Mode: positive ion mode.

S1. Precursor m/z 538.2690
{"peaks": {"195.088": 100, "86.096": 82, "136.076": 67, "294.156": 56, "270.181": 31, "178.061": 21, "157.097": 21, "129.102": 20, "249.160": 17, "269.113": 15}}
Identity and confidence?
By mass alone: 157.097 C7H13N2O2+, 136.076 C8H10NO+, 129.102 C6H13N2O+, 86.096 C5H12N+. No confident formula. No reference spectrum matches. Observed at 3.5 min.

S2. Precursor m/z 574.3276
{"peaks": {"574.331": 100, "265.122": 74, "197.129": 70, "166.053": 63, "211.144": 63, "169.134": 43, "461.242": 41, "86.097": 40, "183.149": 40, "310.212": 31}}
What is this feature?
By mass alone: 169.134 C9H17N2O+, 86.097 C5H12N+. No confident formula. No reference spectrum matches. Observed at 3.5 min.

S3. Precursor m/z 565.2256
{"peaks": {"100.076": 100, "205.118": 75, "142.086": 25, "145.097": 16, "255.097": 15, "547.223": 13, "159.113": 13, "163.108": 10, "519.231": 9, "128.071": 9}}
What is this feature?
By mass alone: 163.108 C6H15N2O3+, 159.113 C7H15N2O2+, 145.097 C6H13N2O2+, 142.086 C7H12NO2+, 128.071 C6H10NO2+, 100.076 C5H10NO+. Ranked ion formulas (unconfirmed): C24H33N6O10+, score 0.23. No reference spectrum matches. Observed at 3.5 min.

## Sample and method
Source: Escherichia coli
Instrument: Q Exactive
Preparation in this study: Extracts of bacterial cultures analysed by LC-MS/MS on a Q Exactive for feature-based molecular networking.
Strain: Nissle
Title: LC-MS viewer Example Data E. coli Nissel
